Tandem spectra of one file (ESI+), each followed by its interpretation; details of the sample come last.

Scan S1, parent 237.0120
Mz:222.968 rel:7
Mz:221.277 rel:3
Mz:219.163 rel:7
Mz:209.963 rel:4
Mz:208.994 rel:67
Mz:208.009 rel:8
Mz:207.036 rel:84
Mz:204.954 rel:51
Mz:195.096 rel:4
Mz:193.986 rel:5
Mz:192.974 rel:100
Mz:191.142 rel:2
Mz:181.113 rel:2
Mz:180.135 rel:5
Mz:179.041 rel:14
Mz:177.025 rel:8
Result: Reads as inorganic or metal-containing ion. This scan alone may not settle the call. Retention 719 s.

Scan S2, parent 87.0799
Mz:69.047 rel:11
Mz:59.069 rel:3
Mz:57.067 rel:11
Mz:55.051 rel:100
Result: Ion formula probably C5H11O+. This scan alone may not settle the call. Much of the strong signal is not assigned to this ion. Retention 721 s.

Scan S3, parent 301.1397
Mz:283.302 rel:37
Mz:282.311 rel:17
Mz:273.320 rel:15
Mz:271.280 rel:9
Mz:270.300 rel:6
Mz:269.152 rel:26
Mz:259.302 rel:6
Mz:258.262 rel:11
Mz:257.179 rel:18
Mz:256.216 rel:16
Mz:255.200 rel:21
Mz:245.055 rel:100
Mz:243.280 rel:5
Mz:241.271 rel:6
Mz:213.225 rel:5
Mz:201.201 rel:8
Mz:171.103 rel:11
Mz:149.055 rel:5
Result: Composition C16H22NaO4+; not identified further. This ion alone may not settle the call. Much of the strong signal is not assigned to this ion. Retention 721 s.

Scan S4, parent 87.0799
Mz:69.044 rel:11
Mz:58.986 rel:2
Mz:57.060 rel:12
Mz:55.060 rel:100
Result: Composition C5H11O+; not identified further. This scan alone may not settle the call. Much of the strong signal is not assigned to this ion. Retention 722 s.

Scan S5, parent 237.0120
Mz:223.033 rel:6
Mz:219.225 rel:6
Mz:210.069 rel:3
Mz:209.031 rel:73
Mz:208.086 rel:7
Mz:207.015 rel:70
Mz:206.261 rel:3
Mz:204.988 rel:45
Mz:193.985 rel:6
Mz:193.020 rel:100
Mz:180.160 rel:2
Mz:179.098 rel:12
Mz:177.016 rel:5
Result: Reads as inorganic or metal-containing ion. This scan alone may not settle the call. Retention 722 s.

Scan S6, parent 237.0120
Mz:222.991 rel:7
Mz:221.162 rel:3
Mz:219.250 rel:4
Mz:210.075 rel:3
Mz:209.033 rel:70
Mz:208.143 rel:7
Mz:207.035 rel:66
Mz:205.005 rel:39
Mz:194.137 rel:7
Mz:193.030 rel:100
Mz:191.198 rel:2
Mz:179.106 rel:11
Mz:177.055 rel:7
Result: Reads as inorganic or metal-containing ion. This scan alone may not settle the call. Retention 723 s.

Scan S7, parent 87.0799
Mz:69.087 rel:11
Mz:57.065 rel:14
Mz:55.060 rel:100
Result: Composition C5H11O+; not identified further. This scan alone may not settle the call. Much of the strong signal is not assigned to this ion. Retention 724 s.

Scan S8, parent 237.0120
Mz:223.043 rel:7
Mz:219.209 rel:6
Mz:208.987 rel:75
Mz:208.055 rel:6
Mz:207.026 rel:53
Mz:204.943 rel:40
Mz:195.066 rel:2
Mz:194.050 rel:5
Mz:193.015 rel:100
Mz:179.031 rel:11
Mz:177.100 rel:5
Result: Reads as inorganic or metal-containing ion. This scan alone may not settle the call. Retention 724 s.

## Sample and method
Organism: Homo sapiens
Acquired on: LTQ Orbitrap Velos (Thermo Scientific)
Preparation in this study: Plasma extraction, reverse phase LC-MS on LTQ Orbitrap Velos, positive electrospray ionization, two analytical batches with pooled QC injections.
Material: maternal plasma
Study: MetaboLights MTBLS146 - GNPS Pregnancy-Induced Metabolic Phenotype Variations in Maternal Plasma
MassIVE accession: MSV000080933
